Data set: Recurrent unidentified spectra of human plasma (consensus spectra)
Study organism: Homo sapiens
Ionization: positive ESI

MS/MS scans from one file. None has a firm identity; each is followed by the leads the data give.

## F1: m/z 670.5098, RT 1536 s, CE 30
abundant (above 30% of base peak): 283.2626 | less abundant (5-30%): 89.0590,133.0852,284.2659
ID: Main product ions: 283.2626 C18H35O2+, 133.0852 C6H13O3+, 89.0590 C4H9O2+. Likely CCCCCCCCCCCCCCCC(=O)OCCOCCOCCOCCOCCOCCOCCOCCOCCO or a close isomer (C34H68O11, [M+NH4]+). (p = 0.71).
Candidates for C34H68O11 [M+NH4]+, with the chance of each: CCCCCCCCCCCCCCCC(=O)OCCOCCOCCOCCOCCOCCOCCOCCOCCO, p=0.71; not listed, p=0.29

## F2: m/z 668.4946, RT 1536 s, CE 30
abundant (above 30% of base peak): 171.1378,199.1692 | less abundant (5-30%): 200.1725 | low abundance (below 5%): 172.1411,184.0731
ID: Main product ions: 199.1692 C12H23O2+, 171.1378 C10H19O2+. [M+NH4]+ of C34H66O11; best candidate, uncertain: CCCCCCCCCC(=O)OCCOCCOCCOCCOCCOCCOCCOCCOC(=O)CCCCCCC. (p = 0.51).
Candidates for C34H66O11 [M+NH4]+, with the chance of each: CCCCCCCCCC(=O)OCCOCCOCCOCCOCCOCCOCCOCCOC(=O)CCCCCCC, p=0.51; CCCCCCCCCC(=O)OCCOCCOCCOCCOCCOCCOCCOCCOC(=O)C(CC)CCCC, p=0.18; not listed, p=0.31

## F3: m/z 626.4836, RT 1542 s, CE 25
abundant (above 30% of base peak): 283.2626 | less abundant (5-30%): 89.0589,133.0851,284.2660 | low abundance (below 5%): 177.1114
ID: Main product ions: 283.2626 C18H35O2+, 89.0589 C4H9O2+. Likely CCCCCCCCCCCCCCCC(=O)OCCOCCOCCOCCOCCOCCOCCOCCO or a close isomer (C32H64O10, [M+NH4]+). (p = 0.79).
Candidates for C32H64O10 [M+NH4]+, with the chance of each: CCCCCCCCCCCCCCCC(=O)OCCOCCOCCOCCOCCOCCOCCOCCO, p=0.79; not listed, p=0.21

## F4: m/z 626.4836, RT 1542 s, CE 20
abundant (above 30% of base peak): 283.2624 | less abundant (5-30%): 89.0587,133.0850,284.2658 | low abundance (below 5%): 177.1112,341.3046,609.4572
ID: Likely CCCCCCCCCCCCCCCC(=O)OCCOCCOCCOCCOCCOCCOCCOCCO or a close isomer (C32H64O10, [M+NH4]+). (p = 0.79).
Candidates for C32H64O10 [M+NH4]+, with the chance of each: CCCCCCCCCCCCCCCC(=O)OCCOCCOCCOCCOCCOCCOCCOCCO, p=0.79; not listed, p=0.21

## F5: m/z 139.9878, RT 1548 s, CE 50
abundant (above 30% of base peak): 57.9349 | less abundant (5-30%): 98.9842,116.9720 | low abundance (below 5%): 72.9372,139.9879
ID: Likely inorganic or metal-containing ion. (p = 0.80)

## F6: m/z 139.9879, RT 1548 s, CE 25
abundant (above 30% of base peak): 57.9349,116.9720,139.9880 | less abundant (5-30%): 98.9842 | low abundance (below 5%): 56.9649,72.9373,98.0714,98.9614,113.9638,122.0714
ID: Likely inorganic or metal-containing ion. (p = 0.80)

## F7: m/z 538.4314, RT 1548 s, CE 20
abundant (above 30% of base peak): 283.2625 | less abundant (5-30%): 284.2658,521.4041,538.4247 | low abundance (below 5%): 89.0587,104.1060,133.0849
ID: Assigned ions: 521.4041 C28H57O8+, 283.2625 C18H35O2+. Likely CCCCCCCCCCCCCCCC(=O)OCCOCCOCCOCCOCCOCCO or a close isomer (C28H56O8, [M+NH4]+). (p = 0.72).
Candidates for C28H56O8 [M+NH4]+, with the chance of each: CCCCCCCCCCCCCCCC(=O)OCCOCCOCCOCCOCCOCCO, p=0.72; not listed, p=0.28

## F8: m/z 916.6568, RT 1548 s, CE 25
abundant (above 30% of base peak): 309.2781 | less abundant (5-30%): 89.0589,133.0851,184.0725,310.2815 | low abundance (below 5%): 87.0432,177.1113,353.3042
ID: Main product ions: 309.2781 C20H37O2+, 133.0851 C6H13O3+, 89.0589 C4H9O2+. Likely CCCCCCCCC=CCCCCCCCC(=O)OCCOCCOCCOCCOCCOCCOCCOCCOCCOCCOCCOCCOCCOCCO or a close isomer (C46H90O16, [M+NH4]+). (p = 0.74).
Candidates for C46H90O16 [M+NH4]+, with the chance of each: CCCCCCCCC=CCCCCCCCC(=O)OCCOCCOCCOCCOCCOCCOCCOCCOCCOCCOCCOCCOCCOCCO, p=0.74; not listed, p=0.26

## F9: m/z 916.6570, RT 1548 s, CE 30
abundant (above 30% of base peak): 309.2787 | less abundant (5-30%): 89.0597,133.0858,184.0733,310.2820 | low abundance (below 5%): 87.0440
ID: Likely CCCCCCCCC=CCCCCCCCC(=O)OCCOCCOCCOCCOCCOCCOCCOCCOCCOCCOCCOCCOCCOCCO or a close isomer (C46H90O16, [M+NH4]+). (p = 0.74).
Candidates for C46H90O16 [M+NH4]+, with the chance of each: CCCCCCCCC=CCCCCCCCC(=O)OCCOCCOCCOCCOCCOCCOCCOCCOCCOCCOCCOCCOCCOCCO, p=0.74; not listed, p=0.26

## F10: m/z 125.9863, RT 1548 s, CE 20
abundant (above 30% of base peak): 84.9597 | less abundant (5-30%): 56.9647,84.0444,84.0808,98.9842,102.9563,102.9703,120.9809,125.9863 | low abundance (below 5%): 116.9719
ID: Reads as calcium adduct ion (CaC3H4NO2+). (p = 0.89)

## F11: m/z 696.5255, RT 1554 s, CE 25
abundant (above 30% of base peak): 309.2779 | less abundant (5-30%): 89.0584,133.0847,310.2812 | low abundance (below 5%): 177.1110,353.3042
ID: [M+NH4]+ of C36H70O11; a weak lead is CCCCCCCCC=CCCCCCCCC(=O)OCCOCCOCCOCCOCCOCCOCCOCCOCCO or something close to it. (p = 0.65).
Candidates for C36H70O11 [M+NH4]+, with the chance of each: CCCCCCCCC=CCCCCCCCC(=O)OCCOCCOCCOCCOCCOCCOCCOCCOCCO, p=0.65; not listed, p=0.35

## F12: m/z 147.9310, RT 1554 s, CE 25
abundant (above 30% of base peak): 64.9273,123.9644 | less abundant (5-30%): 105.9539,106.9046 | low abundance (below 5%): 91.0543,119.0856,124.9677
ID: Likely inorganic or metal-containing ion. This scan alone may not settle the call. (p = 0.77)

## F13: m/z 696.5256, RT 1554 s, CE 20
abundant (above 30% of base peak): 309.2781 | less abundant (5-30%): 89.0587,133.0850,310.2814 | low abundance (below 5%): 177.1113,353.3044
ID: Fragment formulas: 309.2781 C20H37O2+, 177.1113 C8H17O4+, 133.0850 C6H13O3+. [M+NH4]+ of C36H70O11; a weak lead is CCCCCCCCC=CCCCCCCCC(=O)OCCOCCOCCOCCOCCOCCOCCOCCOCCO or something close to it. (p = 0.64).
Candidates for C36H70O11 [M+NH4]+, with the chance of each: CCCCCCCCC=CCCCCCCCC(=O)OCCOCCOCCOCCOCCOCCOCCOCCOCCO, p=0.64; not listed, p=0.36

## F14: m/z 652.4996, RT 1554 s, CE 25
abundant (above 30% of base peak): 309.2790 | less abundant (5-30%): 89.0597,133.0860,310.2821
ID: [M+NH4]+ of C34H66O10; a weak lead is CCCCCCCCC=CCCCCCCCC(=O)OCCOCCOCCOCCOCCOCCOCCOCCO or something close to it. (p = 0.59).
Candidates for C34H66O10 [M+NH4]+, with the chance of each: CCCCCCCCC=CCCCCCCCC(=O)OCCOCCOCCOCCOCCOCCOCCOCCO, p=0.59; not listed, p=0.41

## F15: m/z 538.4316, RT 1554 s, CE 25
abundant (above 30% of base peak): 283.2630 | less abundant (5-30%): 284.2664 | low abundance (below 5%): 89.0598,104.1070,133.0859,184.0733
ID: Likely CCCCCCCCCCCCCCCC(=O)OCCOCCOCCOCCOCCOCCO or a close isomer (C28H56O8, [M+NH4]+). (p = 0.72).
Candidates for C28H56O8 [M+NH4]+, with the chance of each: CCCCCCCCCCCCCCCC(=O)OCCOCCOCCOCCOCCOCCO, p=0.72; not listed, p=0.28

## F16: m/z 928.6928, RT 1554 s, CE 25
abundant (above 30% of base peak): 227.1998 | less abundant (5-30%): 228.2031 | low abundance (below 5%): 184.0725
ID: Likely CCCCCCCCCCCC(=O)OCCOCCOCCOCCOCCOCCOCCOCCOCCOCCOCCOCCOC(=O)CCCCCCCCCCC or a close isomer (C48H94O15, [M+NH4]+). (p = 0.76).
Candidates for C48H94O15 [M+NH4]+, with the chance of each: CCCCCCCCCCCC(=O)OCCOCCOCCOCCOCCOCCOCCOCCOCCOCCOCCOCCOC(=O)CCCCCCCCCCC, p=0.76; not listed, p=0.24

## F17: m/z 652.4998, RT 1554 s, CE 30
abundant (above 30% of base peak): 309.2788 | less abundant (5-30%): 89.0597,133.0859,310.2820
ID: [M+NH4]+ of C34H66O10; a weak lead is CCCCCCCCC=CCCCCCCCC(=O)OCCOCCOCCOCCOCCOCCOCCOCCO or something close to it. This scan alone may not settle the call. (p = 0.55).
Candidates for C34H66O10 [M+NH4]+, with the chance of each: CCCCCCCCC=CCCCCCCCC(=O)OCCOCCOCCOCCOCCOCCOCCOCCO, p=0.55; not listed, p=0.45

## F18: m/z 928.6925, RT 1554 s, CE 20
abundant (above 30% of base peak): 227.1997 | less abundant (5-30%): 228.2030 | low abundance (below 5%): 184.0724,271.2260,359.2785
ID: C48H98NO15+; most likely C48H94O15 as [M+NH4]+. No structure assigned. (p = 0.71).
Candidates for C48H94O15 [M+NH4]+, with the chance of each: CCCCCCCCCCCC(=O)OCCOCCOCCOCCOCCOCCOCCOCCOCCOCCOCCOCCOC(=O)CCCCCCCCCCC, p=0.41; not listed, p=0.59

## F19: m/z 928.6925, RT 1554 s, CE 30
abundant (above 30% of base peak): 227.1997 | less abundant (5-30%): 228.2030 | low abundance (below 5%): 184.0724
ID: Likely CCCCCCCCCCCC(=O)OCCOCCOCCOCCOCCOCCOCCOCCOCCOCCOCCOCCOC(=O)CCCCCCCCCCC or a close isomer (C48H94O15, [M+NH4]+). (p = 0.76).
Candidates for C48H94O15 [M+NH4]+, with the chance of each: CCCCCCCCCCCC(=O)OCCOCCOCCOCCOCCOCCOCCOCCOCCOCCOCCOCCOC(=O)CCCCCCCCCCC, p=0.76; not listed, p=0.24

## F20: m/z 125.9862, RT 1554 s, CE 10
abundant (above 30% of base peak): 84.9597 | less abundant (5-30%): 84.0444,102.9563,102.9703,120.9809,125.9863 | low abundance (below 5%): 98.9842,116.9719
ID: Reads as calcium adduct ion (CaC3H4NO2+). (p = 0.89)

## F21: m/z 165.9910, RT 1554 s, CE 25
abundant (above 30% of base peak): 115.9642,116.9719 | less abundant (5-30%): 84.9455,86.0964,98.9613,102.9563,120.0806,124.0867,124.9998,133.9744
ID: Likely inorganic or metal-containing ion. (p = 0.80)

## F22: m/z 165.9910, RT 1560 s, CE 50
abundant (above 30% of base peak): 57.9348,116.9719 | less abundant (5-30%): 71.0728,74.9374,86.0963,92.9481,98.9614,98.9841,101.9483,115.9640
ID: Likely inorganic or metal-containing ion. (p = 0.80)

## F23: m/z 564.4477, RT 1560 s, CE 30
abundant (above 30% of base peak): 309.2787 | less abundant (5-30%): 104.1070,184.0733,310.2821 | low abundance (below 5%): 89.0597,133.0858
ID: Likely CCCCCCCCC=CCCCCCCCC(=O)OCCOCCOCCOCCOCCOCCO or a close isomer (C30H58O8, [M+NH4]+). (p = 0.71).
Candidates for C30H58O8 [M+NH4]+, with the chance of each: CCCCCCCCC=CCCCCCCCC(=O)OCCOCCOCCOCCOCCOCCO, p=0.71; not listed, p=0.29

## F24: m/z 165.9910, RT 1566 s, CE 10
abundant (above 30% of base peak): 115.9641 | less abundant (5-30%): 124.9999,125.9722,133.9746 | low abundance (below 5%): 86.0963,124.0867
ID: Likely inorganic or metal-containing ion. (p = 0.80)

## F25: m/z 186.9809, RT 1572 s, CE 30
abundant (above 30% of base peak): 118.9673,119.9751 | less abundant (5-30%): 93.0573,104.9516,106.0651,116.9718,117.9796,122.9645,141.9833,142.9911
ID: Likely inorganic or metal-containing ion. (p = 0.80)

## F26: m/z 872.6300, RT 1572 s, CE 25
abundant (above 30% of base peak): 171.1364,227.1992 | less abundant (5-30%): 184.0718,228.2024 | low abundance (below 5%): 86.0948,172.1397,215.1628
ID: Ion formula C44H90NO15+; adduct and structure open.

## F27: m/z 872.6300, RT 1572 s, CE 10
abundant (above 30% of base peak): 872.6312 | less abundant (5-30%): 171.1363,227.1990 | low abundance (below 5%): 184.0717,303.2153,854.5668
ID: Ion formula C44H90NO15+; adduct and structure open. This scan alone may not settle the call.

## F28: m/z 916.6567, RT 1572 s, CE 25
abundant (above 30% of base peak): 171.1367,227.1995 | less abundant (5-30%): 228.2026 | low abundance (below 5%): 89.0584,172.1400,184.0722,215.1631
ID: C46H94NO16+; most likely C46H90O16 as [M+NH4]+. No structure assigned.

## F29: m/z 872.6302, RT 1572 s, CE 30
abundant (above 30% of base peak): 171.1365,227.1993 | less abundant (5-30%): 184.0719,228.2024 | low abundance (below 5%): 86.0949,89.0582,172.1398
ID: Ion formula C44H90NO15+; adduct and structure open.

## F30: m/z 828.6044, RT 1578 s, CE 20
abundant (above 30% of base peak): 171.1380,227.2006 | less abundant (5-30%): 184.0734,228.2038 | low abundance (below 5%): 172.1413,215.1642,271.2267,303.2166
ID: Peaks explained: 227.2006 C14H27O2+, 171.1380 C10H19O2+. Likely CCCCCCCCCCCC(=O)OCCOCCOCCOCCOCCOCCOCCOCCOCCOCCOCCOC(=O)CCCCCCC or a close isomer (C42H82O14, [M+NH4]+). Class: Glycerolipids. (p = 0.74).
Candidates for C42H82O14 [M+NH4]+, with the chance of each: CCCCCCCCCCCC(=O)OCCOCCOCCOCCOCCOCCOCCOCCOCCOCCOCCOC(=O)CCCCCCC, p=0.74; not listed, p=0.26
